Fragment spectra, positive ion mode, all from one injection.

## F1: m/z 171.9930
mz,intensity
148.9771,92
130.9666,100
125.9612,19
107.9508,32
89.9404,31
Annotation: Reads as inorganic or metal-containing ion. Estimated probability 0.80. Eluted at 1.8 min.

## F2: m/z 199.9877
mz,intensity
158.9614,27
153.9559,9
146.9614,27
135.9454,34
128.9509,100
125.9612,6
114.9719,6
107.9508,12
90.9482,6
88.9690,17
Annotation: Reads as inorganic or metal-containing ion. Estimated probability 0.80. Eluted at 2.0 min.

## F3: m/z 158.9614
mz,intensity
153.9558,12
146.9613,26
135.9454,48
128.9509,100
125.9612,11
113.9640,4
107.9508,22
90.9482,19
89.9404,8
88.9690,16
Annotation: Reads as inorganic or metal-containing ion. Estimated probability 0.80. Eluted at 0.9 min.

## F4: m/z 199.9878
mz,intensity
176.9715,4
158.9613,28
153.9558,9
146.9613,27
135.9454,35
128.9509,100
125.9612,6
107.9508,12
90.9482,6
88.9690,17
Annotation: Reads as inorganic or metal-containing ion. Estimated probability 0.80. Eluted at 3.3 min.

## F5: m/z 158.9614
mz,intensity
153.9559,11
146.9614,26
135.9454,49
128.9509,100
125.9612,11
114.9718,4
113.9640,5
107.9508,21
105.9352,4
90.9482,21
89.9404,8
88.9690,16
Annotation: Reads as inorganic or metal-containing ion. Estimated probability 0.80. Eluted at 2.4 min.

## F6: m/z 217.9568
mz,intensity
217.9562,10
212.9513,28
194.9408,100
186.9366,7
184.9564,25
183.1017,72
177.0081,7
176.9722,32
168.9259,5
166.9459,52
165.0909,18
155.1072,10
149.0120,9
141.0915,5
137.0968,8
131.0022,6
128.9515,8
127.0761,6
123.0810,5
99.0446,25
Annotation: Probably not a sample metabolite as such: iron adduct ion, FeC5H8NO3S+. Estimated probability 0.88. Eluted at 2.8 min.

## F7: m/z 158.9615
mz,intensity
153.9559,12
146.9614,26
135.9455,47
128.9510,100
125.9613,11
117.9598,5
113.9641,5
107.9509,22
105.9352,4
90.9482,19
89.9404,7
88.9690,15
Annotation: Reads as inorganic or metal-containing ion. Estimated probability 0.80. Eluted at 3.2 min.

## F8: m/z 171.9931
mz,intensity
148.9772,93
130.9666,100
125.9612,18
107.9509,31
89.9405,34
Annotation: Reads as inorganic or metal-containing ion. Estimated probability 0.80. Eluted at 1.0 min.

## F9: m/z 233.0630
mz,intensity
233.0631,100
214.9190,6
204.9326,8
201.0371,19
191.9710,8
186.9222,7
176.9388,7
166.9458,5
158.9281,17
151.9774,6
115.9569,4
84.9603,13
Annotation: Losses from the precursor: CH4O to 201.0371. Tentative composition C7H14NaO7+. Eluted at 0.6 min.

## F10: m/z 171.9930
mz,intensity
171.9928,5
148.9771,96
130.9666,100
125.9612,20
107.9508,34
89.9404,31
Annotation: Reads as inorganic or metal-containing ion. Estimated probability 0.80. Eluted at 3.0 min.

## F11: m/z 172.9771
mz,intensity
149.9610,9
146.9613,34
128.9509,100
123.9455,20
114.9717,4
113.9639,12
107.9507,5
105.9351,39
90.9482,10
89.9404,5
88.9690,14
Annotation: Reads as inorganic or metal-containing ion. Estimated probability 0.80. Eluted at 0.6 min.

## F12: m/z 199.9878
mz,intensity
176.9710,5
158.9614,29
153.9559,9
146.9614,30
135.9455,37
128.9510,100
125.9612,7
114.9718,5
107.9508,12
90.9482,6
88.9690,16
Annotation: Reads as inorganic or metal-containing ion. Estimated probability 0.80. Eluted at 2.8 min.

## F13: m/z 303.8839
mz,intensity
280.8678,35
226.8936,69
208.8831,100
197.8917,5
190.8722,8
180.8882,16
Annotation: Reads as inorganic or metal-containing ion. Estimated probability 0.80. Eluted at 0.8 min.

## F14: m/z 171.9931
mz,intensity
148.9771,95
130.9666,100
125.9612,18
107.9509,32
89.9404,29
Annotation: Reads as inorganic or metal-containing ion. Estimated probability 0.80. Eluted at 2.4 min.

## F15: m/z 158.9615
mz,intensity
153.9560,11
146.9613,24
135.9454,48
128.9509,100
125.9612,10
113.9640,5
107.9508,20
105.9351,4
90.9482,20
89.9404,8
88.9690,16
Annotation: Reads as inorganic or metal-containing ion. Estimated probability 0.80. Eluted at 1.6 min.

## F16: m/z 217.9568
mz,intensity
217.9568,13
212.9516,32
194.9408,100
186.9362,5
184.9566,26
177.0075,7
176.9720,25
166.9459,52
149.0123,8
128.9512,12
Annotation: Reads as inorganic or metal-containing ion. Estimated probability 0.80. Eluted at 2.4 min.

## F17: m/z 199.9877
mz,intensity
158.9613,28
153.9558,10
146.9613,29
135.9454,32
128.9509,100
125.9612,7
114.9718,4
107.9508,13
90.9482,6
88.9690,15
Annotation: Reads as inorganic or metal-containing ion. Estimated probability 0.80. Eluted at 1.3 min.

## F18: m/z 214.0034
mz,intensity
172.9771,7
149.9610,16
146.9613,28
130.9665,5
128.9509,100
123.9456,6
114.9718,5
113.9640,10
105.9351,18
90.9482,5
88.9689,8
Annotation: Reads as inorganic or metal-containing ion. Estimated probability 0.80. Eluted at 0.8 min.

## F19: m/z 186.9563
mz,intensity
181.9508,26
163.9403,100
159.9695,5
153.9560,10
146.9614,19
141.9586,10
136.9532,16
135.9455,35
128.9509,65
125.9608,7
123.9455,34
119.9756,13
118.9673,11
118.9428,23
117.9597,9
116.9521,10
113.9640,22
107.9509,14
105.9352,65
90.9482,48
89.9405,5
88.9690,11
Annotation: Reads as inorganic or metal-containing ion. Estimated probability 0.80. Eluted at 1.8 min.

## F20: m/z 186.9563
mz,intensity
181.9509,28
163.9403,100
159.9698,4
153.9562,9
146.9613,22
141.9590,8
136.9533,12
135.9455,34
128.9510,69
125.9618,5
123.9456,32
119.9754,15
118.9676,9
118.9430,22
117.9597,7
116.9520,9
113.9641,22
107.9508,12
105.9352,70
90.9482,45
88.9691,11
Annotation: Reads as inorganic or metal-containing ion. Estimated probability 0.80. Eluted at 2.3 min.

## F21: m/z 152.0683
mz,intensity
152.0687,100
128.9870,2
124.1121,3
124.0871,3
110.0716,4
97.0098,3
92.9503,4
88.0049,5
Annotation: Tentative composition C6H11NNaO2+. May be an in-source fragment. Eluted at 1.0 min.

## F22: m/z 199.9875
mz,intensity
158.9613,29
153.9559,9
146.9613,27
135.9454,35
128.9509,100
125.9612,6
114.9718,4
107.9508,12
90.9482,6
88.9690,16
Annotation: Reads as inorganic or metal-containing ion. Estimated probability 0.80. Eluted at 0.6 min.

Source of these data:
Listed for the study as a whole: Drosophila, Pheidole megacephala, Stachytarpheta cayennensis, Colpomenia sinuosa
MS platform: Q Exactive
Sample metadata: extract: methanol-water (7:3); latitude and longitude as deposited: 21.59 N, 157.96 W; method: C18 reverse phase, positive mode, Q Exactive
Dataset: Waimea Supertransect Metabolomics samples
